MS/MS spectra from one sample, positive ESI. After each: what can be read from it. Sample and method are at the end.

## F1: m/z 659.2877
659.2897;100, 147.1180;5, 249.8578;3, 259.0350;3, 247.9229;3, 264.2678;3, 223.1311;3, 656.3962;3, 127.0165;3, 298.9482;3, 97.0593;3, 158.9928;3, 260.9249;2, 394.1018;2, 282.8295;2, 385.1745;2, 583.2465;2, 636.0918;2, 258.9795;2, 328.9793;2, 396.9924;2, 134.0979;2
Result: Best ion formula, uncertain: C33H50NaO8P2+. Another ion of the same compound would help confirm this. Retention time: 423 s.

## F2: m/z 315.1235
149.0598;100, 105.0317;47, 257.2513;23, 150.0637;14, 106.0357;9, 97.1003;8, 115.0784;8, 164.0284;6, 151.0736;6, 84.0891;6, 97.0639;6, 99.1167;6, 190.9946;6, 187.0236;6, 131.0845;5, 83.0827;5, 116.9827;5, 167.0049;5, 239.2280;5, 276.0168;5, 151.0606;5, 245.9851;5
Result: [M+H]+ of C18H18O5; probably Diethylene glycol dibenzoate, O=C(OCCOCCOC(=O)c1ccccc1)c1ccccc1 or a near isomer. Estimated probability 0.75. Retention time: 430 s.
Peaks:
- 97.0639 C6H9O+
- 97.1003 C7H13+
- 116.9827 C3HO5+
- 131.0845 C10H11+
- 149.0598 C9H9O2+
- 151.0606 C5H11O5+
Structure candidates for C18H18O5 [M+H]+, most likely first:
- Diethylene glycol dibenzoate, O=C(OCCOCCOC(=O)c1ccccc1)c1ccccc1: 43%
- not listed: 57%

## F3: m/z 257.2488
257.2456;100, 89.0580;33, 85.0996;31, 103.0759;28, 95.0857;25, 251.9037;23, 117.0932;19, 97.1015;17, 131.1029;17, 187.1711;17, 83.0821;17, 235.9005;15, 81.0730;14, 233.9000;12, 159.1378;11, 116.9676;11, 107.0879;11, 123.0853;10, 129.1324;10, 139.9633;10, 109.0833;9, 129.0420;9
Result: Low-mass fragments fit 159.1378 C9H19O2+, 97.1015 C7H13+. Retention time: 430 s.

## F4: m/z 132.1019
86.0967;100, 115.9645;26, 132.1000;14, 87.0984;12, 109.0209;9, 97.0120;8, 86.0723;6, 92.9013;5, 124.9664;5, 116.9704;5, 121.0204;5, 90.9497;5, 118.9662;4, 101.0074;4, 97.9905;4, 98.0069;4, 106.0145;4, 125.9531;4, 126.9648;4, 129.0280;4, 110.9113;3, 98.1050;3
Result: [M+H]+ of C6H13NO2; a weak lead is Leucine, CC(C)CC(N)C(=O)O or something close to it. Likely class: Carboxylic acids and derivatives. Estimated probability 0.50. Retention time: 460 s.
Peaks:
- 86.0967 C5H12N+ (loss of CH2O2)
Structure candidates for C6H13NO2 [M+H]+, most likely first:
- Leucine, CC(C)CC(N)C(=O)O: 50%
- Isoleucine, CCC(C)C(N)C(=O)O: 7%
- not listed: 43%

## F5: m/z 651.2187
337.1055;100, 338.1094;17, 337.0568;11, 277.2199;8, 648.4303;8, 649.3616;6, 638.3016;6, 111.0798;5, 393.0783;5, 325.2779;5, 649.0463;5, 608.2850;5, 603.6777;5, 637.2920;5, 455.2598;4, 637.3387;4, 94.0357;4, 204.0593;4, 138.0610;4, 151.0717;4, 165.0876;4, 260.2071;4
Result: Best ion formula, uncertain: C36H36NaO10+. This scan alone may not settle the call. Estimated probability 0.89. Retention time: 421 s.
Peaks:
- 111.0798 C7H11O+
- 337.1055 C18H18NaO5+
- 393.0783 C16H18NaO10+

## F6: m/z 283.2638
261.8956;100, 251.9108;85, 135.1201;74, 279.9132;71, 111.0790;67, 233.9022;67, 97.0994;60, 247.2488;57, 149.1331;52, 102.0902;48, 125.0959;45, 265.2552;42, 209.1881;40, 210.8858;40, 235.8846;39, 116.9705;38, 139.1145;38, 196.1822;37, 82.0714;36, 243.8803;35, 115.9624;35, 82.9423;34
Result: Best ion formula, uncertain: C18H35O2+. Some main peaks are unassigned, so the spectrum may be mixed. Retention time: 439 s.

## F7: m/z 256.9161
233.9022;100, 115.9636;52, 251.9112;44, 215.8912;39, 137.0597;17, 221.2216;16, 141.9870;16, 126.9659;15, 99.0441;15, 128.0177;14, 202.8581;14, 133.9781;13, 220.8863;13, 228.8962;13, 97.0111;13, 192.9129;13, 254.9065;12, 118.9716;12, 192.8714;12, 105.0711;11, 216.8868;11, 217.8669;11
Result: Reads as inorganic or metal-containing ion. Estimated probability 0.65. Retention time: 449 s.

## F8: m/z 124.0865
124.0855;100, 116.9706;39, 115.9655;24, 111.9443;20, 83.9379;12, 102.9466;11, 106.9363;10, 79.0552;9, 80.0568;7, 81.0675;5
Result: Best ion formula, uncertain: C6H10N3+. This scan alone may not settle the call. Retention time: 457 s.

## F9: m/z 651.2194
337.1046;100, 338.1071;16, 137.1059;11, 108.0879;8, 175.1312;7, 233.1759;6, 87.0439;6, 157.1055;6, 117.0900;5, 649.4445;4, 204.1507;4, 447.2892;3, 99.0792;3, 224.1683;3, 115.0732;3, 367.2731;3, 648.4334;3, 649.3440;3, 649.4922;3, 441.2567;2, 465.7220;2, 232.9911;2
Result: Best ion formula, uncertain: C36H36NaO10+. This scan alone may not settle the call. Estimated probability 0.78. Retention time: 457 s.
Peaks:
- 87.0439 C4H7O2+
- 117.0900 C6H13O2+
- 337.1046 C18H18NaO5+

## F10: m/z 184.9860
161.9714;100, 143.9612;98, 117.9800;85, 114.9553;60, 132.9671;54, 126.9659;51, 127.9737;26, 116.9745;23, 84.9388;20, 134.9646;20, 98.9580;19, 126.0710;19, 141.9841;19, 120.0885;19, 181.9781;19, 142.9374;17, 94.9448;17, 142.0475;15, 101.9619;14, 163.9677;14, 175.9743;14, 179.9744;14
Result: Reads as inorganic or metal-containing ion. Estimated probability 0.65. Retention time: 432 s.

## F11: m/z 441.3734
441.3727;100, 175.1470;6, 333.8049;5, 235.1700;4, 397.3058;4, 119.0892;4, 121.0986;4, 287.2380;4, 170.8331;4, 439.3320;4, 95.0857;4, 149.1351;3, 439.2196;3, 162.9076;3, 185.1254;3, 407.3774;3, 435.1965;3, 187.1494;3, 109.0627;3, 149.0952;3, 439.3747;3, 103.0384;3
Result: Best ion formula, uncertain: C30H49O2+. Retention time: 462 s.

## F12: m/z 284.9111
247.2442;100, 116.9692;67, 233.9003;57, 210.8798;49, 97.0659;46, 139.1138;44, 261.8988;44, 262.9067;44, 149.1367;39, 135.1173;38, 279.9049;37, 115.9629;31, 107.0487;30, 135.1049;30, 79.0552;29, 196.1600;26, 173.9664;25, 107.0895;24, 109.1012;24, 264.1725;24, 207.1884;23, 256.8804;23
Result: Mass differences fit C2H4 to 256.8804. Retention time: 436 s.

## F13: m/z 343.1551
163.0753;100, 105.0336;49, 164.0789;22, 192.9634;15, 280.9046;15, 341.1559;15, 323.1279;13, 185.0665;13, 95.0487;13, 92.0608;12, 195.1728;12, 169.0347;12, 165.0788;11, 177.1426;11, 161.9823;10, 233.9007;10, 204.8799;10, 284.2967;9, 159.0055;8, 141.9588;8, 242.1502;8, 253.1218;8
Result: [M+H]+ of C20H22O5; a weak lead is Di(propylene glycol) dibenzoate, CC(COCC(C)OC(=O)c1ccccc1)OC(=O)c1ccccc1 or something close to it. Retention time: 439 s.

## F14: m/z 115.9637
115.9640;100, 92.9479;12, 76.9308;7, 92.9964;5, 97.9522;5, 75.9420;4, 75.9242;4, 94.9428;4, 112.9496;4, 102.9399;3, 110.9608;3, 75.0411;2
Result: Reads as inorganic or metal-containing ion. Estimated probability 0.80. Retention time: 456 s.

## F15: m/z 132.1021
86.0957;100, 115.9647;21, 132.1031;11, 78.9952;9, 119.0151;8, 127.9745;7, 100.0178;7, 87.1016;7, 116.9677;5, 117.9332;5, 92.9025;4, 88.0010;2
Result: [M+H]+ of C6H13NO2; a weak lead is Leucine, CC(C)CC(N)C(=O)O or something close to it. Likely class: Carboxylic acids and derivatives. Estimated probability 0.51. Retention time: 428 s.
Peaks:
- 86.0957 C5H12N+ (loss of CH2O2)
- 132.1031 C6H14NO2+ precursor
Structure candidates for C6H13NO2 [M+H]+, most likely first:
- Leucine, CC(C)CC(N)C(=O)O: 51%
- Isoleucine, CCC(C)C(N)C(=O)O: 7%
- not listed: 42%

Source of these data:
Source: Homo sapiens
MS platform: maXis
Preparation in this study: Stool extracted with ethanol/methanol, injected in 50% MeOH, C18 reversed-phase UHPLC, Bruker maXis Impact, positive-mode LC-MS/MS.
Extract: ethanol extraction
Recent antibiotic use: <6 months
Material: stool
Data set: CMI - UVA Fecal Metabolomics 10.11.2018
Repository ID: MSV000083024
